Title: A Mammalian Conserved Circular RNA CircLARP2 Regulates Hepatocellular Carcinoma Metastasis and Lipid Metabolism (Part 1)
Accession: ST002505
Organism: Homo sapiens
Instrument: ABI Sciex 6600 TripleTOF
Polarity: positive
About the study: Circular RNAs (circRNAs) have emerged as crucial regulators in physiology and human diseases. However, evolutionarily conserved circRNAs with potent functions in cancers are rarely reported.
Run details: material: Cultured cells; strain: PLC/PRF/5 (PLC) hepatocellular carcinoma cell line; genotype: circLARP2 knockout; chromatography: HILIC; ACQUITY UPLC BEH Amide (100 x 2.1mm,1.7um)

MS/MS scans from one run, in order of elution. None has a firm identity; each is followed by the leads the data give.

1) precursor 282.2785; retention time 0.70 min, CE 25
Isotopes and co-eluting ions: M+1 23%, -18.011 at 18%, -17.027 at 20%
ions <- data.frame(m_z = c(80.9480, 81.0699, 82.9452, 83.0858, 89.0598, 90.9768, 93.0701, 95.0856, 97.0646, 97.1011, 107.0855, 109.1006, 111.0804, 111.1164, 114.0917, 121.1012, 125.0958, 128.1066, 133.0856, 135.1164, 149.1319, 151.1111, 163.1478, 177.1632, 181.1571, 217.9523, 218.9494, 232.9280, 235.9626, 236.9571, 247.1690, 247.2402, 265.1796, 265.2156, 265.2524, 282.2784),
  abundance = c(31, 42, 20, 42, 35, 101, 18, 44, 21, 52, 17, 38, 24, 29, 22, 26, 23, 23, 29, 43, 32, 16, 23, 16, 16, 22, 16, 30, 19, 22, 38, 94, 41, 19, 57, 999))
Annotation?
Ion formula C18H36NO+; adduct and structure open.

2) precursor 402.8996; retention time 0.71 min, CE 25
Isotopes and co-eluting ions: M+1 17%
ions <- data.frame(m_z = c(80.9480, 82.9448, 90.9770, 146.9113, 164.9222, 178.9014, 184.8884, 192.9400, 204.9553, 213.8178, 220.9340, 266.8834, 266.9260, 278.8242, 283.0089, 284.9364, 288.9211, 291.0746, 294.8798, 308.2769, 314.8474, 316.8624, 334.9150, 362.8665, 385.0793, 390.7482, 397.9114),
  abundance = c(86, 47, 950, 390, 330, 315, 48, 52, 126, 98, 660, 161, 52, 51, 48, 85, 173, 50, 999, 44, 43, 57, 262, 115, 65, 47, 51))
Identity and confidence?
Reads as inorganic or metal-containing ion.

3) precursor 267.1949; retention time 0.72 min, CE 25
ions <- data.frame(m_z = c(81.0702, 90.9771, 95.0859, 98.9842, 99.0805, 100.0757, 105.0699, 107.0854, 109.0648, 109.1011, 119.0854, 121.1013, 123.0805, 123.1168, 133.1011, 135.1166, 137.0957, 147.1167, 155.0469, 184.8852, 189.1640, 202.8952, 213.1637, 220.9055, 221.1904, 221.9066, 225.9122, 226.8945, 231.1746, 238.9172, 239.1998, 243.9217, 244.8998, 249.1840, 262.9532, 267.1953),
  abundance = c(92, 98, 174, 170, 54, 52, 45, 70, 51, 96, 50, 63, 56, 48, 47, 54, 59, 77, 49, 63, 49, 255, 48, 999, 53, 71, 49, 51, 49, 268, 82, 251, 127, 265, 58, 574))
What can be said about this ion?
Ion formula C16H27O3+; adduct and structure open. A better scan would help confirm this. Some main peaks are unassigned, so the spectrum may be mixed. The spectrum may be mixed.

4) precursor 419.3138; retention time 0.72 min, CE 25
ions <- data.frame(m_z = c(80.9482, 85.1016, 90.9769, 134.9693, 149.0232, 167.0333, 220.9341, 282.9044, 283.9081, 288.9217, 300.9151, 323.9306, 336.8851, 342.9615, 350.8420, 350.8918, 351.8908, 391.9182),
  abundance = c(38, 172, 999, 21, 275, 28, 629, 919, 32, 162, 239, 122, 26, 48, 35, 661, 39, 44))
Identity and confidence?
Ion formula C26H43O4+; adduct and structure open. Some main peaks are unassigned, so the spectrum may be mixed. The spectrum may be mixed.

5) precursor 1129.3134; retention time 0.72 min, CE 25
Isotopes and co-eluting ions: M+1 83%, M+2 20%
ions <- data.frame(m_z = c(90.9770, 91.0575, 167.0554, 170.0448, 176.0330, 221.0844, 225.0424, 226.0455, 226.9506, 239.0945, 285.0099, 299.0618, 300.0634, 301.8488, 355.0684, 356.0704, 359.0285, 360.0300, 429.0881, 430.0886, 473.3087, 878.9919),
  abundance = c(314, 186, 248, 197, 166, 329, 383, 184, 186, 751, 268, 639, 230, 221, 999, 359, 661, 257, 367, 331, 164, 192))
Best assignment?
Reads as siloxane background ion.

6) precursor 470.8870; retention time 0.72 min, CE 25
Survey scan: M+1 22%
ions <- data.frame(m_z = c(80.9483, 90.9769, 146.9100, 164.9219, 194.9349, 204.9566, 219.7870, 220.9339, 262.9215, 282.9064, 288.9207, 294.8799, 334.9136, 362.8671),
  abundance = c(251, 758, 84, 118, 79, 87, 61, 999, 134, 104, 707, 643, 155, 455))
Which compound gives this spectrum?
Reads as inorganic or metal-containing ion.

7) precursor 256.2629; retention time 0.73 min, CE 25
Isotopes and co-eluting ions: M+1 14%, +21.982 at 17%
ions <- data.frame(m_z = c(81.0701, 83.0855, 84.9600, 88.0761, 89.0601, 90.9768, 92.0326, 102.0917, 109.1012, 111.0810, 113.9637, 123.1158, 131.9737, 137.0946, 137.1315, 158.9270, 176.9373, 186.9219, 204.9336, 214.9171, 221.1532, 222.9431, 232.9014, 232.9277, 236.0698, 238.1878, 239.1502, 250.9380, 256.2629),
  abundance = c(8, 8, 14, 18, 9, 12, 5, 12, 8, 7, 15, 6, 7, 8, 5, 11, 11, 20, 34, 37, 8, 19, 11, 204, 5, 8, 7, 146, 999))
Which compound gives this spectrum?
Ion formula C16H34NO+; adduct and structure open. Another ion of the same compound would help confirm this.

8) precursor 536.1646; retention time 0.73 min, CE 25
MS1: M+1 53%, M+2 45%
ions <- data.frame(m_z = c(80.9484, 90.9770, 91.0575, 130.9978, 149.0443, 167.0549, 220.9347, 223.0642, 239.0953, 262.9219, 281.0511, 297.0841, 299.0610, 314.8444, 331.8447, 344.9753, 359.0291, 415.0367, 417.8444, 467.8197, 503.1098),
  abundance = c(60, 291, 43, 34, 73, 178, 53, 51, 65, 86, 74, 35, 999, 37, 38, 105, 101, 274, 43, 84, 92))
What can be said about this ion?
Reads as siloxane background ion.

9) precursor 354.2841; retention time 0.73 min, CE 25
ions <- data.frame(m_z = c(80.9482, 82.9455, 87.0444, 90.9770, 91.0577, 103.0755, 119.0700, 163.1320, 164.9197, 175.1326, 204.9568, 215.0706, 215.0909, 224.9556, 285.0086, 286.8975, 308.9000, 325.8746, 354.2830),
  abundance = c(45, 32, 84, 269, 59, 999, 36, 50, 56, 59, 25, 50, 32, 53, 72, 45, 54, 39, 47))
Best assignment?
Tentative composition C17H40NO6+.
Structure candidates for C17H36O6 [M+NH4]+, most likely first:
CCCCOCCOCCOCOCCOCCOCCCC, p=34%
none of these, p=66%
Fragment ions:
87.0444 C4H7O2+
103.0755 C5H11O2+
163.1320 C8H19O3+
175.1326 C9H19O3+
354.2830 C17H40NO6+ precursor

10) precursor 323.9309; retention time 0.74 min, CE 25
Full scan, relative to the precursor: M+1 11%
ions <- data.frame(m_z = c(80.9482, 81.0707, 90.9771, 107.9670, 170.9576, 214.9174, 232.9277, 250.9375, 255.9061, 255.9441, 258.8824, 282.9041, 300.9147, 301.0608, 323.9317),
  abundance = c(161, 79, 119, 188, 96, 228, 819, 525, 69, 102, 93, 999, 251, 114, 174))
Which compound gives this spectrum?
Reads as inorganic or metal-containing ion.

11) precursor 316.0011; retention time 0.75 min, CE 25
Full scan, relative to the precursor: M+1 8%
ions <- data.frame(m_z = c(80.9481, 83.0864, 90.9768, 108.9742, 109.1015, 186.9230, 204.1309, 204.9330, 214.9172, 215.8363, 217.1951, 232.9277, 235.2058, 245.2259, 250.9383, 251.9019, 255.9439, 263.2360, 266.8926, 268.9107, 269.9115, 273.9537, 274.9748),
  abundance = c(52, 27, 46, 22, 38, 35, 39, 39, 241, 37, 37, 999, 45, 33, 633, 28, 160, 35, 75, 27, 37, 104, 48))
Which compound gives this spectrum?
Reads as inorganic or metal-containing ion.

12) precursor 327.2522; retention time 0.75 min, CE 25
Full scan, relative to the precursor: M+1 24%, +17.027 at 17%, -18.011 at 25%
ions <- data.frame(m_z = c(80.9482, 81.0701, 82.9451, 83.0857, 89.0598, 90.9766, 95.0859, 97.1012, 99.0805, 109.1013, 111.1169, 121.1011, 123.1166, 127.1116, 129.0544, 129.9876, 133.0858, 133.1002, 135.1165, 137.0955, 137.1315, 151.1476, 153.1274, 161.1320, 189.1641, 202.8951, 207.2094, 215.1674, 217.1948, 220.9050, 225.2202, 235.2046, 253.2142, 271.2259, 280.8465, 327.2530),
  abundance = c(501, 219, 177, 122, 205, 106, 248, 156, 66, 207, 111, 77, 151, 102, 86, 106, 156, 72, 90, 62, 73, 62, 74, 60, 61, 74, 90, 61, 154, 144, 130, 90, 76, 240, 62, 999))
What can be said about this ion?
Ion formula C19H35O4+; adduct and structure open.
Fragment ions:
81.0701 C6H9+
83.0857 C6H11+
95.0859 C7H11+
97.1012 C7H13+
99.0805 C6H11O+
109.1013 C8H13+
111.1169 C8H15+
121.1011 C9H13+
123.1166 C9H15+
127.1116 C8H15O+
129.0544 C6H9O3+
135.1165 C10H15+
137.0955 C9H13O+
151.1476 C11H19+
153.1274 C10H17O+
161.1320 C12H17+
217.1948 C16H25+
327.2530 C19H35O4+ precursor

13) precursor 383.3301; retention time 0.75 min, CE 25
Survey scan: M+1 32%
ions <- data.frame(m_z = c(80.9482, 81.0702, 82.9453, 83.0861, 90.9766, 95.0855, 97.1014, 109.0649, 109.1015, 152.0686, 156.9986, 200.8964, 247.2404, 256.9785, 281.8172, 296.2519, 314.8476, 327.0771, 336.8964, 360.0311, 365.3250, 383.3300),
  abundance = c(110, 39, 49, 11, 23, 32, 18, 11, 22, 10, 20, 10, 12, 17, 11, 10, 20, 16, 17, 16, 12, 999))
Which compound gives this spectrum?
Tentative composition C27H43O+. This spectrum alone may not be enough to confirm it.

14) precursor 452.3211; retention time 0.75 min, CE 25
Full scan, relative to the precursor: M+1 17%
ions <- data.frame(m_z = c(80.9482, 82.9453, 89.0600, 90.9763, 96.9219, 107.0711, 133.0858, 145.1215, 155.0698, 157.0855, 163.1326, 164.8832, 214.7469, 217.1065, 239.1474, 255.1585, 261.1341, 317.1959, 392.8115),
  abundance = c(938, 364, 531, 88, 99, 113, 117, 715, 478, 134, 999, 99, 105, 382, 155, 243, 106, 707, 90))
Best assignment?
Likely Bis[2-(2-butoxyethoxy)ethyl] hexandioate, CCCCOCCOCCOC(=O)CCCCC(=O)OCCOCCOCCCC or a close isomer (C22H42O8, [M+NH4]+).
Structure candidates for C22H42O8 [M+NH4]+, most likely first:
Bis[2-(2-butoxyethoxy)ethyl] hexandioate, CCCCOCCOCCOC(=O)CCCCC(=O)OCCOCCOCCCC, p=33%
bis[2-(2-butoxyethoxy)ethyl] 2-propylpropanedioate, CCCCOCCOCCOC(=O)C(CCC)C(=O)OCCOCCOCCCC, p=4%
bis[2-[2-(2-methylpropoxy)ethoxy]ethyl] hexanedioate, CC(C)COCCOCCOC(=O)CCCCC(=O)OCCOCCOCC(C)C, p=4%
bis[2-(2-butoxyethoxy)ethyl] 3-methylpentanedioate, CCCCOCCOCCOC(=O)CC(C)CC(=O)OCCOCCOCCCC, p=3%
none of these, p=56%
Fragment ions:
89.0600 C4H9O2+
107.0711 C4H11O3+
133.0858 C6H13O3+
145.1215 C8H17O2+
155.0698 C8H11O3+
157.0855 C8H13O3+
163.1326 C8H19O3+
217.1065 C10H17O5+

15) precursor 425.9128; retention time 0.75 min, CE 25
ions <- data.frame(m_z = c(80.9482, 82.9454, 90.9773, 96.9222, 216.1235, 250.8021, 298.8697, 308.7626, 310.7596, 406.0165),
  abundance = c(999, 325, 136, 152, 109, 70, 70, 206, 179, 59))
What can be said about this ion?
Reads as inorganic or metal-containing ion.
